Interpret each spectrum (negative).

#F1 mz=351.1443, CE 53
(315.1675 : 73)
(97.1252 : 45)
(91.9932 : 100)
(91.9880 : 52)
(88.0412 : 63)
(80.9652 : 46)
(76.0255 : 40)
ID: The ion is C13H24ClN4O5-. Another ion of the same compound would help confirm this. Some main peaks are unassigned, so the spectrum may be mixed. It comes off at 610 s.

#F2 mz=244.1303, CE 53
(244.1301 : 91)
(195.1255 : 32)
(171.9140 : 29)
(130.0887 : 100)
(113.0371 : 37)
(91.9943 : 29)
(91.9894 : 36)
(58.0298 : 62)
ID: The ion is C10H18N3O4-. It comes off at 584 s.

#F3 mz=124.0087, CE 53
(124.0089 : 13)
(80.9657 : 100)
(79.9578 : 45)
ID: Likely inorganic or metal-containing ion. Estimated probability 0.65. It comes off at 590 s.

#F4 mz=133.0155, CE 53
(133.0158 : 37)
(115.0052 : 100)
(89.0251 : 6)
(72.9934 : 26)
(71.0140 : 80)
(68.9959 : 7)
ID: Ion formula probably C5HN4O-. A better scan would help confirm this. It comes off at 583 s.

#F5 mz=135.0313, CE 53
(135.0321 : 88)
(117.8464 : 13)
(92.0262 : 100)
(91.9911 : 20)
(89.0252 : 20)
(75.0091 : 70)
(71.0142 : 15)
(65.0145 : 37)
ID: The ion is C5H3N4O-. It comes off at 600 s.

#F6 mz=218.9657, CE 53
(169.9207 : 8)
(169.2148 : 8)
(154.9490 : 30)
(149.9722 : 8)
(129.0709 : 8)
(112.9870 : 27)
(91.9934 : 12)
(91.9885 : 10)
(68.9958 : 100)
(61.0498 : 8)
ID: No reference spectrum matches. No confident formula. Losses from the precursor: CH2O2 + H2O to 154.9490. It comes off at 587 s.

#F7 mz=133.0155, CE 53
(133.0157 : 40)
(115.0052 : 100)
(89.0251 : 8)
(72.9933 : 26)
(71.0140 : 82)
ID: Ion formula probably C5HN4O-. A better scan would help confirm this. It comes off at 606 s.

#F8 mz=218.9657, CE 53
(182.9904 : 6)
(154.9485 : 17)
(112.9869 : 25)
(91.9925 : 10)
(76.9703 : 5)
(68.9958 : 100) [CF3-]
ID: Ion C3H2ClF6O2-, likely [M+Cl]- of C3H2F6O2; structure open. Estimated probability 0.84. It comes off at 612 s.
Candidates for C3H2F6O2 [M+Cl]-, with the chance of each: 1,1,1,3,3,3-hexafluoropropane-2,2-diol, OC(O)(C(F)(F)F)C(F)(F)F: 0.57; none of these: 0.43

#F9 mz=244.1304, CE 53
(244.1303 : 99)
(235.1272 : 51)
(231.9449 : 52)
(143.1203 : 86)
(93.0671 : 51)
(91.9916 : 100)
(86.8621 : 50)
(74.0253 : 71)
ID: The ion is C10H18N3O4-. A better scan would help confirm this. It comes off at 616 s.

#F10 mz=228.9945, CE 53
(182.9895 : 8) [C3HF6O2- (loss of CH2O2)]
(112.9870 : 31)
(68.9958 : 100) [CF3-]
ID: Ion formula probably C4H3F6O4-. Estimated probability 0.84. It comes off at 600 s.

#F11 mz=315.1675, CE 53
(315.1671 : 100) [precursor]
(159.0800 : 42) [C9H9N3-•]
(118.9211 : 35)
(115.0893 : 52)
(92.1146 : 35)
(91.9902 : 59)
(88.0412 : 92) [C3H6NO2-]
(59.9893 : 29)
(54.8985 : 27)
ID: Ion C13H23N4O5-, likely [M-H]- of C13H24N4O5; structure open. A better scan would help confirm this. Estimated probability 0.78. It comes off at 607 s.

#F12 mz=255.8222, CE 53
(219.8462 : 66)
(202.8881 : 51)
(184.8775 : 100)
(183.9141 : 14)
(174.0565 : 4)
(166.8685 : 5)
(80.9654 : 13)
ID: Likely inorganic or metal-containing ion. Estimated probability 0.80. It comes off at 616 s.

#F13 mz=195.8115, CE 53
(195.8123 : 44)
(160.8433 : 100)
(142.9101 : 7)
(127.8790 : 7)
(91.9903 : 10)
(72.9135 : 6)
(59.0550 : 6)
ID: Likely inorganic or metal-containing ion. Estimated probability 0.65. It comes off at 606 s.

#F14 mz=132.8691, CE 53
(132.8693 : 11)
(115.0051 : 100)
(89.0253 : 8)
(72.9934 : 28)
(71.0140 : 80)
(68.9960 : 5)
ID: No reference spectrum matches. No confident formula. The spectrum may be mixed. It comes off at 606 s.

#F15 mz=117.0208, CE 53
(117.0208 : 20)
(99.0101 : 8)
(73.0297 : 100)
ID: Ion formula probably C5HN4-. Another ion of the same compound would help confirm this. It comes off at 590 s.

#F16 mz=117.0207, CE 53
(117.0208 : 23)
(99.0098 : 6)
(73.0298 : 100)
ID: Ion formula probably C5HN4-. Another ion of the same compound would help confirm this. It comes off at 615 s.

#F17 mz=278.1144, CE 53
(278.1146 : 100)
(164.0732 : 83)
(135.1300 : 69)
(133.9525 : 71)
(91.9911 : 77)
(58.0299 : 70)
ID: Ion formula probably C13H16N3O4-. A better scan would help confirm this. It comes off at 587 s.

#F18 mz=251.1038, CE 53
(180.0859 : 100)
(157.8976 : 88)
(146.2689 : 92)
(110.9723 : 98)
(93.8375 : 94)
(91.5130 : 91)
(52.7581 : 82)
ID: Ion formula probably C12H15N2O4-. Some main peaks are unassigned, so the spectrum may be mixed. It comes off at 609 s.

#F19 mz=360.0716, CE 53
(360.0709 : 17) [precursor]
(134.0486 : 49)
(116.0670 : 6)
(110.9869 : 10)
(107.0375 : 27)
(91.9921 : 13)
(78.9594 : 100) [O3P-]
(65.0145 : 7) [C3HN2-]
ID: [M-H]- of C11H16N5O7P; best candidate, uncertain: COP(=O)(O)OCC1OC(n2cnc3c(N)ncnc32)C(O)C1O. Class: Purine nucleotides. Estimated probability 0.68. It comes off at 613 s.
Candidates for C11H16N5O7P [M-H]-, with the chance of each: COP(=O)(O)OCC1OC(n2cnc3c(N)ncnc32)C(O)C1O: 0.68; COP(=O)(O)OC1C(CO)OC(n2cnc3c(N)ncnc32)C1O: 0.07; 2'-O-methyladenosine 5'-monophosphate, COC1C(O)C(COP(=O)(O)O)OC1n1cnc2c(N)ncnc21: 0.03; none of these: 0.22

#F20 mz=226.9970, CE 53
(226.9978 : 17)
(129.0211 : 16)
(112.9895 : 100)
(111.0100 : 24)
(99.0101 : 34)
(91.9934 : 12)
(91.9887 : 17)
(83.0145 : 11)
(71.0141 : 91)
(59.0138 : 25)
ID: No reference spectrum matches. No confident formula. Losses from the precursor: H3PO4 to 129.0211. Low-mass fragments fit 71.0141 C3H3O2-, 59.0138 C2H3O2-. It comes off at 587 s.

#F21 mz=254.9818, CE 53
(173.0103 : 25) [C6H5O6- (loss of H2O3S)]
(115.0054 : 6)
(112.9895 : 100)
(111.0103 : 8)
(99.0096 : 30) [C4H3O3-]
(87.0093 : 26) [C3H3O3-]
(80.9656 : 72) [HO3S-]
(72.9934 : 16) [C2HO3-]
(71.0140 : 20) [C3H3O2-]
(59.0138 : 16) [C2H3O2-]
ID: Ion C6H7O9S-, likely [M-H]- of C6H8O9S; structure open. Estimated probability 0.71. It comes off at 596 s.
Candidates for C6H8O9S [M-H]-, with the chance of each: ascorbic acid 2-sulfate, O=C1OC(C(O)CO)C(O)=C1OS(=O)(=O)O: 0.21; Ascorbic acid 3-sulfate, O=C1OC(C(O)CO)C(OS(=O)(=O)O)=C1O: 0.08; O=C1OC(C(O)CO)(S(=O)(=O)O)C(O)=C1O: 0.05; none of these: 0.66

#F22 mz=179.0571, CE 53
(147.1130 : 11)
(91.9906 : 13)
(71.0140 : 49) [C3H3O2-]
(59.0137 : 100) [C2H3O2-]
(52.0512 : 8)
ID: Ion formula probably C7H7N4O2-. Estimated probability 0.77. It comes off at 591 s.

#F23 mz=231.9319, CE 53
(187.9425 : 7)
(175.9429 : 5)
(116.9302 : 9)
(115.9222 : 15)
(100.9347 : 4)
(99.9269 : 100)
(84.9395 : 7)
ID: Likely inorganic or metal-containing ion. Estimated probability 0.80. It comes off at 590 s.

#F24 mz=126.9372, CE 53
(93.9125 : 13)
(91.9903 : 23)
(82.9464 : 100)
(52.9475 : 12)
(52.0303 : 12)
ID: Likely inorganic or metal-containing ion. Estimated probability 0.65. It comes off at 597 s.

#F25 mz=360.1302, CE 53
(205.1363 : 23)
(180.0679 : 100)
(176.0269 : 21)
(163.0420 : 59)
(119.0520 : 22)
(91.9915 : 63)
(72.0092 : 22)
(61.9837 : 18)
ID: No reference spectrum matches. No confident formula. Losses from the precursor: C6H12O6 to 180.0679. Low-mass fragments fit 72.0092 C2H2NO2-. It comes off at 594 s.

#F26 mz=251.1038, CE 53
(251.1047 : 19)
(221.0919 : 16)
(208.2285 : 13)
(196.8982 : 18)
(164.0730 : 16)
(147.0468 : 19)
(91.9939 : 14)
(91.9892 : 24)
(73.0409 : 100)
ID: Ion formula probably C12H15N2O4-. A better scan would help confirm this. It comes off at 584 s.

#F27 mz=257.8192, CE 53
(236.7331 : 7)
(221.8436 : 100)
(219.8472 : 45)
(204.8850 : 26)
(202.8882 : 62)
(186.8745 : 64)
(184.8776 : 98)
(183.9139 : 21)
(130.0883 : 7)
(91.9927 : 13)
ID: Likely inorganic or metal-containing ion. Estimated probability 0.80. It comes off at 587 s.

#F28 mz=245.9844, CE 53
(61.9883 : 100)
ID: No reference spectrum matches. Tentative formulas, best first: C4H9NO7PS- (score 0.55, explains 61%). It comes off at 603 s.

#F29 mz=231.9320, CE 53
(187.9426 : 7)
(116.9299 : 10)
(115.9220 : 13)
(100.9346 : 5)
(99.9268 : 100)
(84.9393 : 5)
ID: Likely inorganic or metal-containing ion. Estimated probability 0.80. It comes off at 612 s.

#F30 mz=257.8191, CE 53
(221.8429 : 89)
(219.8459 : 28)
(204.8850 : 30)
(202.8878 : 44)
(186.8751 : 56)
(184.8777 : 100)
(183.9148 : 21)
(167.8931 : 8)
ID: Likely inorganic or metal-containing ion. Estimated probability 0.80. It comes off at 612 s.

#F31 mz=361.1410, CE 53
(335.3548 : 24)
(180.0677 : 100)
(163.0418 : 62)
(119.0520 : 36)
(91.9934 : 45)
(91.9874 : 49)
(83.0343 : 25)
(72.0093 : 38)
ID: The ion is C18H21N2O6-. It comes off at 597 s.

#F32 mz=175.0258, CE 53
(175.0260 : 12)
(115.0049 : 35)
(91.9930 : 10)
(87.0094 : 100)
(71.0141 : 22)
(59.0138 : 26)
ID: Possibly a dimer of the ion at 87.0094. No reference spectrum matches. No confident formula. Losses from the precursor: C2H4O2 to 115.0049. Low-mass fragments fit 71.0141 C3H3O2-, 59.0138 C2H3O2-. It comes off at 593 s.

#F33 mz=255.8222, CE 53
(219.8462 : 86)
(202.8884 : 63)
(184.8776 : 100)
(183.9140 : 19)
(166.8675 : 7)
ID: Likely inorganic or metal-containing ion. Estimated probability 0.80. It comes off at 591 s.

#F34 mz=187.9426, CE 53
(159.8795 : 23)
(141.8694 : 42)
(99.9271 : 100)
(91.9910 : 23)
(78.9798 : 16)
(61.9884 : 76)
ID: Likely inorganic or metal-containing ion. Estimated probability 0.80. It comes off at 606 s.

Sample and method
Sample origin: Mus musculus
Acquired on: Thermo Q Exactive Orbitrap
Preparation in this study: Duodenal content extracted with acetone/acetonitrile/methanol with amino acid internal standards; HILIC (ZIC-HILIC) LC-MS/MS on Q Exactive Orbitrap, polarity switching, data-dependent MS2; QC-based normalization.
Sample: treatment: vehicle (saline); time: 4 h after injection; material: duodenum intestinal content; treatment group: Vehicle; chromatography: HILIC; Merck SeQuant ZIC-HILIC (150 x 2.1 mm, 5 µm)
Data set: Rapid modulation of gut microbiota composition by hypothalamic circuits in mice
